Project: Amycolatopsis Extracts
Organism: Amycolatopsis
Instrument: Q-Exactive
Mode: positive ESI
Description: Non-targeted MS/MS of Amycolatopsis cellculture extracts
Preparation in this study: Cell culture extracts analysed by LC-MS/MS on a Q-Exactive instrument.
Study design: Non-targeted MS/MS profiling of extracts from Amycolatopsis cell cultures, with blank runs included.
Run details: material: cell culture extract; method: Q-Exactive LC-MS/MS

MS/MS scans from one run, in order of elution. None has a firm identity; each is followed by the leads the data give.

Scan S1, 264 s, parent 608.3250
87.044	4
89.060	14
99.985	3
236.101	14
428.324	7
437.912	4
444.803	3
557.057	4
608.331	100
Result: Low-mass fragments fit 89.060 C4H9O2+, 87.044 C4H7O2+.

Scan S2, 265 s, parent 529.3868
81.070	6	C6H9+
83.086	13	C6H11+
84.081	5	C5H10N+
85.029	6	C4H5O2+
86.032	1
89.060	2
123.117	28	C9H15+
127.039	2
140.144	58	C9H18N+
145.050	6	C6H9O4+
156.139	1
342.264	23	C19H36NO4+
482.385	24
529.386	100	C28H53N2O7+ (precursor)
Result: Likely formula C28H52N2O7 ([M+H]+, ion C28H53N2O7+). Estimated probability 0.85.

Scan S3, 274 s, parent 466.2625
95.086	32	C7H11+
105.070	11	C8H9+
107.085	11	C8H11+
109.102	11	C8H13+
121.101	23	C9H13+
122.027	100	C3H8NO2S+
123.117	9	C9H15+
130.050	66	C5H8NO3+
133.102	20	C10H13+
135.117	23	C10H15+
145.102	11	C11H13+
147.117	11	C11H15+
149.133	26	C11H17+
159.117	9	C12H15+
161.133	23	C12H17+
162.022	10	C5H8NO3S+
164.038	85	C5H10NO3S+
173.132	9	C13H17+
175.148	9	C13H19+
177.165	56	C13H21+
187.148	20	C14H19+
205.159	37	C14H21O+
221.187	39
255.210	18	C19H27+
257.227	26	C19H29+
267.211	10	C20H27+
285.222	12	C20H29O+
321.239	10
Result: Likely formula C25H39NO5S ([M+H]+, ion C25H40NO5S+). Estimated probability 0.76.

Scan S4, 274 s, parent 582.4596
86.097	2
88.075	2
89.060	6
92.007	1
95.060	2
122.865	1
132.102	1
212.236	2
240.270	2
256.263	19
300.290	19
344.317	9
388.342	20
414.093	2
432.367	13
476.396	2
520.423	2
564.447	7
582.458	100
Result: Losses from the precursor: H2O to 564.447. Ranked ion formulas (unconfirmed): C30H64NO9+, score 0.79; C31H60N5O5+, score 0.10. Top candidate: [M+H]+ of C30H63NO9. Under C30H64NO9+: fragment formulas: 564.447 C30H62NO8+, 520.423 C28H58NO7+, 476.396 C26H54NO6+, 432.367 C24H50NO5+, 388.342 C22H46NO4+, 344.317 C20H42NO3+, 300.290 C18H38NO2+, 256.263 C16H34NO+, 240.270 C16H34N+, 132.102 C6H14NO2+, 89.060 C4H9O2+, 88.075 C4H10NO+, 86.097 C5H12N+.

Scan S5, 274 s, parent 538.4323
89.060	2
132.951	2
146.118	2	C7H16NO2+
240.270	2
256.263	26	C16H34NO+
300.290	28	C18H38NO2+
301.061	3
344.317	3	C20H42NO3+
388.342	25	C22H46NO4+
476.399	6
520.422	8	C28H58NO7+ loss of H2O
529.134	2
538.432	100	C28H60NO8+ (precursor)
Result: Likely CCCCCCCCCCCCN(CCOCCOCCOCCO)CCOCCOCCOCCO or a close isomer (C28H59NO8, [M+H]+). Estimated probability 0.72.
Candidates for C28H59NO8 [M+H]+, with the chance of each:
72% CCCCCCCCCCCCN(CCOCCOCCOCCO)CCOCCOCCOCCO
28% not listed

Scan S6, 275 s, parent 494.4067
86.097	4	C5H12N+
88.076	3	C4H10NO+
102.092	4	C5H12NO+
187.991	4
200.238	30	C13H30N+
206.127	4
256.264	44	C16H34NO+
300.288	28
344.313	5
388.343	4	C22H46NO4+
413.273	4
476.394	7	C26H54NO6+ loss of H2O
494.405	100	C26H56NO7+ (precursor)
Result: Likely formula C26H55NO7 ([M+H]+, ion C26H56NO7+). Estimated probability 0.80.
Candidates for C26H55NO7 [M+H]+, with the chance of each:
9% CCCCCCCCCCCCN(CCOCCO)CCOCCOCCOCCOCCO (in silico)
5% CCCCCCCCCCCCN(CCOCCOCCO)CCOCCOCCOCCO (in silico)
3% CCCCCCCCCCCCN(CCO)CCOCCOCCOCCOCCOCCO (in silico)
83% not listed

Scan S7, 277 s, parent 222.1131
91.054	4	C7H7+
119.049	12	C8H7O+
120.081	1
135.044	3	C8H7O2+ loss of C4H9NO
148.076	6	C9H10NO+ loss of C3H6O2
163.039	6	C9H7O3+ loss of C3H9N
176.071	2	C10H10NO2+ loss of C2H6O
178.123	10	C11H16NO+ loss of CO2
194.081	55	C10H12NO3+ loss of C2H4
211.084	1
222.113	100	C12H16NO3+ (precursor)
Result: Likely formula C12H15NO3 ([M+H]+, ion C12H16NO3+). Estimated probability 0.74.

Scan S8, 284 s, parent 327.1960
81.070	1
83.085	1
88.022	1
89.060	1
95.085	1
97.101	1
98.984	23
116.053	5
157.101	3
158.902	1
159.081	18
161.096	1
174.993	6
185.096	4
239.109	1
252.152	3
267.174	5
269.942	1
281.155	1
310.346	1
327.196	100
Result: Ion formula C16H32NaO3S+; adduct and structure open. This ion alone may not settle the call.

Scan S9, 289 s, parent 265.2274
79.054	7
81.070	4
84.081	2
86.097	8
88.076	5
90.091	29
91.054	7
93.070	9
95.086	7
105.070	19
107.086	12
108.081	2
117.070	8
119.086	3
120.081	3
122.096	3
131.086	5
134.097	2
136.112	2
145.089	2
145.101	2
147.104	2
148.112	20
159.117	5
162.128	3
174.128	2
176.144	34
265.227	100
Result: Ranked ion formulas (unconfirmed): C16H29N2O+, score 0.51. Top candidate: [M+H]+ of C16H28N2O. Under C16H29N2O+: main product ions: 176.144 C12H18N+, 162.128 C11H16N+, 148.112 C10H14N+, 145.101 C11H13+, 136.112 C9H14N+, 134.097 C9H12N+, 131.086 C10H11+, 122.096 C8H12N+, 120.081 C8H10N+, 119.086 C9H11+, 117.070 C9H9+, 108.081 C7H10N+, 107.086 C8H11+, 105.070 C8H9+, 95.086 C7H11+, 93.070 C7H9+, 91.054 C7H7+, 90.091 C4H12NO+, 88.076 C4H10NO+, 86.097 C5H12N+, 84.081 C5H10N+, 81.070 C6H9+, 79.054 C6H7+.

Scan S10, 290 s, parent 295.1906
81.070	5	C6H9+
83.086	12	C6H11+
85.029	67	C4H5O2+
95.086	3
101.023	30	C4H5O3+
119.086	2
121.101	7	C9H13+
123.081	3
123.117	3
133.101	11	C10H13+
137.060	5	C8H9O2+
137.096	5	C9H13O+
139.112	23	C9H15O+
147.118	3
149.023	2
151.112	3
161.096	8	C11H13O+
165.055	6	C9H9O3+
175.112	27	C12H15O+
179.107	7	C11H15O2+
193.122	22	C12H17O2+
195.174	6	C13H23O+
203.107	15
221.118	100	C13H17O3+ loss of C4H10O
239.128	19	C13H19O4+ loss of C4H8
277.181	5	C17H25O3+ loss of H2O
277.216	11
295.191	32	C17H27O4+ (precursor)
Result: Likely formula C17H26O4 ([M+H]+, ion C17H27O4+). Estimated probability 0.86.

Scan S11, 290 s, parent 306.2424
81.070	11	C6H9+
93.070	11	C7H9+
95.049	7	C6H7O+
95.086	22	C7H11+
99.081	8	C6H11O+
107.086	11	C8H11+
109.065	12	C7H9O+
109.101	11	C8H13+
119.086	7	C9H11+
130.065	22	C9H8N+
131.069	18
133.101	8	C10H13+
137.096	12	C9H13O+
148.112	26	C10H14N+
149.116	25
154.123	8	C9H16NO+
163.112	10	C11H15O+
163.148	7	C12H19+
165.128	88	C11H17O+
173.132	12	C13H17+
175.112	8	C12H15O+
176.107	48	C11H14NO+
177.111	55
191.143	23	C13H19O+
261.222	10	C18H29O+ loss of CH3NO
271.206	10	C19H27O+ loss of H2O + NH3
289.216	100	C19H29O2+ loss of NH3
306.243	85	C19H32NO2+ (precursor)
Result: Ion formula probably C19H32NO2+. Estimated probability 0.90.

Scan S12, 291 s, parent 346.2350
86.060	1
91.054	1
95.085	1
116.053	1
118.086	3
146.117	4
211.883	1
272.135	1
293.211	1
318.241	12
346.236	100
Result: Losses from the precursor: CO to 318.241. Low-mass fragments fit 118.086 C5H12NO2+, 95.085 C7H11+, 91.054 C7H7+.

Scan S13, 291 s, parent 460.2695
107.086	5	C8H11+
119.086	100	C9H11+
129.055	2
135.081	23	C9H11O+
281.138	3
293.175	2
373.136	6
391.147	35
409.157	5
414.163	7
415.212	6	C24H31O6+ loss of C2H7N
Result: Ion formula probably C26H38NO6+. This ion alone may not settle the call. Estimated probability 0.66.

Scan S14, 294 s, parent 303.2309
81.070	18	C6H9+
88.022	27
93.070	14	C7H9+
95.086	27	C7H11+
105.070	9	C8H9+
107.086	13	C8H11+
109.101	22	C8H13+
116.053	67
119.086	9	C9H11+
121.101	12	C9H13+
123.117	9	C9H15+
131.086	9	C10H11+
133.101	11	C10H13+
135.117	14	C10H15+
145.102	13	C11H13+
147.117	18	C11H15+
149.133	12	C11H17+
159.117	12	C12H15+
161.133	12	C12H17+
171.117	8	C13H15+
173.132	9	C13H17+
185.133	11	C14H17+
255.211	23	C19H27+ loss of CH4O2
257.225	11	C19H29+ loss of CH2O2
267.211	28	C20H27+ loss of 2 H2O
273.221	16	C19H29O+ loss of CH2O
285.221	60	C20H29O+ loss of H2O
303.231	100	C20H31O2+ (precursor)
Result: Ion formula C20H31O2+; adduct and structure open. Estimated probability 0.97.

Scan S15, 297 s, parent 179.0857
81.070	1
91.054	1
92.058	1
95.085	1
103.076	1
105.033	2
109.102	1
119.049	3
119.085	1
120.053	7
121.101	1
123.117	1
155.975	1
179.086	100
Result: Low-mass fragments fit 103.076 C5H11O2+.
